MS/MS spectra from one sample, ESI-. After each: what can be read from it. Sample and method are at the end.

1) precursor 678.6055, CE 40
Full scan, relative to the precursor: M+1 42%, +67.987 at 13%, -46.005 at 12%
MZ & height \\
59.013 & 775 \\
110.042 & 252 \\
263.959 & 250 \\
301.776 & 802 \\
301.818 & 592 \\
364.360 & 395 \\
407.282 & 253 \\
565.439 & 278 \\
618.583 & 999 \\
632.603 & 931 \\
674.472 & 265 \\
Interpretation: Composition C42H80NO5-; not identified further. This scan alone may not settle the call. Observed at 460 s.

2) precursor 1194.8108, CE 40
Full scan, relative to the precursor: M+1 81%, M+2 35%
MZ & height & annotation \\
89.024 & 66 & C3H5O3- \\
101.023 & 147 & C4H5O3- \\
118.057 & 59 &  \\
143.034 & 70 & C6H7O4- \\
161.044 & 66 & C6H9O5- \\
167.028 & 60 &  \\
179.056 & 112 & C6H11O6- \\
221.066 & 95 & C8H13O7- \\
301.776 & 63 &  \\
437.357 & 55 &  \\
467.866 & 56 &  \\
583.956 & 60 &  \\
797.145 & 67 &  \\
810.684 & 159 &  \\
972.755 & 82 & C51H106NO15- \\
1113.514 & 60 &  \\
1134.785 & 999 & C60H112NO18- loss of C2H4O2 \\
Interpretation: C62H116NO20-; most likely C60H113NO18 as [M+CH3COO]-. No structure assigned. Likely class: Sphingolipids. Observed at 459 s.
Ranked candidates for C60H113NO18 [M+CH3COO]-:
- 0.15 CCCCCCCCCCCCCC=CC(O)C(COC1OC(CO)C(OC2OC(CO)C(OC3OC(CO)C(O)C(O)C3O)C(O)C2O)C(O)C1O)NC(=O)CCCCCCCCCCCCCCCCCCCCCCC
- 0.09 CCCCCCCCCCCCCC=CC(O)C(COC1OC(CO)C(O)C(OC2OC(CO)C(O)C(O)C2O)C1OC1OC(CO)C(O)C(O)C1O)NC(=O)CCCCCCCCCCCCCCCCCCCCCCC
- 0.08 CCCCCCCCCCCCCC=CC(O)C(COC1OC(COC2OC(CO)C(OC3OC(CO)C(O)C(O)C3O)C(O)C2O)C(O)C(O)C1O)NC(=O)CCCCCCCCCCCCCCCCCCCCCCC
- 0.06 iGb3Cer d18:1/24:0, CCCCCCCCCCCCCC=CC(O)C(COC1OC(CO)C(OC2OC(CO)C(O)C(OC3OC(CO)C(O)C(O)C3O)C2O)C(O)C1O)NC(=O)CCCCCCCCCCCCCCCCCCCCCCC
- 0.62 none of these

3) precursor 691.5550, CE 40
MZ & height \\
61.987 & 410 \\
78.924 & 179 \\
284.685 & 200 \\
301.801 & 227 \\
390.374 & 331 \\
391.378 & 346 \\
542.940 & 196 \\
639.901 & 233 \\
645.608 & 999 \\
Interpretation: Likely inorganic or metal-containing ion. The spectrum may be mixed. Observed at 456 s.

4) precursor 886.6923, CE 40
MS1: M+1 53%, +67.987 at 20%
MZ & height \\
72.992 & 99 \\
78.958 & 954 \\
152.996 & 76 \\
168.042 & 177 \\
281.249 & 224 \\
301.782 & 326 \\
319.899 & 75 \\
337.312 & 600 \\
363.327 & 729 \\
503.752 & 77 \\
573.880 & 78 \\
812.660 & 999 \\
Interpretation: Composition C50H97NO9P-; not identified further. Observed at 456 s.

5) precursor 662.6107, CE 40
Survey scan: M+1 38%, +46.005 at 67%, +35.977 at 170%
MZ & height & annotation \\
98.075 & 29 &  \\
237.223 & 43 & C16H29O- \\
301.794 & 183 &  \\
335.331 & 177 & C23H43O- \\
363.328 & 48 &  \\
381.337 & 46 & C24H45O3- \\
406.370 & 46 & C26H48NO2- \\
462.051 & 39 &  \\
662.610 & 999 & C42H80NO4- (precursor) \\
Interpretation: Composition C42H80NO4-; not identified further. Likely class: Fatty Acyls. Observed at 460 s.

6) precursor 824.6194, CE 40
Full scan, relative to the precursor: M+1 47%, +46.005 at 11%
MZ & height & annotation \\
61.987 & 359 &  \\
64.074 & 112 &  \\
69.958 & 111 &  \\
78.958 & 398 & O3P- \\
115.919 & 172 &  \\
134.867 & 136 &  \\
171.948 & 109 &  \\
279.233 & 999 & C18H31O2- \\
281.248 & 174 & C18H33O2- \\
283.265 & 171 & C18H35O2- \\
301.812 & 274 &  \\
307.265 & 183 &  \\
337.312 & 173 &  \\
361.313 & 367 &  \\
365.343 & 351 & C24H45O2- \\
824.619 & 297 & C47H87NO8P- (precursor) \\
Interpretation: Best ion formula, uncertain: C47H87NO8P-. Likely class: Glycerophospholipids. Observed at 457 s.

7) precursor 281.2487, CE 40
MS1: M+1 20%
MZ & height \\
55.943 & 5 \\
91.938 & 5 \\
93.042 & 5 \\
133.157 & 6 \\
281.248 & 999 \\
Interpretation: Best ion formula, uncertain: C18H33O2-. This scan alone may not settle the call. Observed at 454 s.

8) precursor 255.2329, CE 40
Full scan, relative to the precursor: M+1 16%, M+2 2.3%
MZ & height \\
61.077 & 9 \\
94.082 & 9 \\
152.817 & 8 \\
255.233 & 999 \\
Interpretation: Best ion formula, uncertain: C16H31O2-. This scan alone may not settle the call. Observed at 459 s.

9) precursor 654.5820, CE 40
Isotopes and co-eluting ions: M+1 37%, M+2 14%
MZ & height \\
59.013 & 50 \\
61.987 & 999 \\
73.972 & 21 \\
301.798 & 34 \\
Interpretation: Likely inorganic or metal-containing ion. This scan alone may not settle the call. Observed at 459 s.

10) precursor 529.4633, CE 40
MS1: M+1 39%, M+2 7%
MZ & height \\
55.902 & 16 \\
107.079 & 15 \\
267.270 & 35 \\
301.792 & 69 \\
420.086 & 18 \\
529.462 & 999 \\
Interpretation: Best ion formula, uncertain: C35H61O3-. Observed at 458 s.

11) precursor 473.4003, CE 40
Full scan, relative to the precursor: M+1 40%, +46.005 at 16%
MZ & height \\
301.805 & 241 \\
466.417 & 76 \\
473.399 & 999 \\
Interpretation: Best ion formula, uncertain: C31H53O3-. This scan alone may not settle the call. Observed at 456 s.

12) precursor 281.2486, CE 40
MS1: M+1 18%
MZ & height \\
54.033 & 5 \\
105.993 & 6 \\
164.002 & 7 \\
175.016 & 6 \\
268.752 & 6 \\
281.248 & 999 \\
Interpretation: Best ion formula, uncertain: C18H33O2-. This scan alone may not settle the call. Observed at 459 s.

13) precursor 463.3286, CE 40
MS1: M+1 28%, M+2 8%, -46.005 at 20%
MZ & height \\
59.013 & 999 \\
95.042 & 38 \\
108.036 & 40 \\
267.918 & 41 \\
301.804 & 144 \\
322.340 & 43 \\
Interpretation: Best ion formula, uncertain: C24H47O8-. This scan alone may not settle the call. Observed at 458 s.

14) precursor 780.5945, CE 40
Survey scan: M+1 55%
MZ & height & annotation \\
61.987 & 471 &  \\
78.958 & 182 & O3P- \\
224.070 & 58 & C7H15NO5P- \\
240.227 & 57 &  \\
277.219 & 68 &  \\
301.775 & 160 &  \\
305.248 & 999 & C20H33O2- \\
780.587 & 158 & C45H83NO7P- (precursor) \\
Interpretation: Best ion formula, uncertain: C45H83NO7P-. Likely class: Glycerophospholipids. Observed at 456 s.

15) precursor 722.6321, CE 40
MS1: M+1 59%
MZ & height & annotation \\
83.024 & 118 &  \\
89.023 & 109 & C3H5O3- \\
105.107 & 78 &  \\
211.854 & 85 &  \\
301.787 & 427 &  \\
335.332 & 250 & C23H43O- \\
357.764 & 83 &  \\
403.420 & 79 &  \\
662.610 & 999 & C42H80NO4- loss of C2H4O2 \\
Interpretation: C44H84NO6-; most likely C42H81NO4 as [M+CH3COO]-. No structure assigned. Likely class: Fatty Acyls. Observed at 460 s.

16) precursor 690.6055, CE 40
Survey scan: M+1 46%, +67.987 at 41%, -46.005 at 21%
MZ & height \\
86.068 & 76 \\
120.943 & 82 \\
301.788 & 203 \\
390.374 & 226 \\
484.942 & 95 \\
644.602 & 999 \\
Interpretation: Composition C43H80NO5-; not identified further. This scan alone may not settle the call. Observed at 458 s.

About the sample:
Species: Homo sapiens; Rickettsia parkeri
Mass spectrometer: Thermo Q Exactive HF hybrid Orbitrap
Study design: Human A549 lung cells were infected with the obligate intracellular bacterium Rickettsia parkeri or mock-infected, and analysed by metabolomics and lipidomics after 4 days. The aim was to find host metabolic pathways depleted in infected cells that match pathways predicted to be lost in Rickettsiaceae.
Material: A549 cells
Treatment: Rickettsia parkeri infection
Strain: A549
Time: 4 days
Study: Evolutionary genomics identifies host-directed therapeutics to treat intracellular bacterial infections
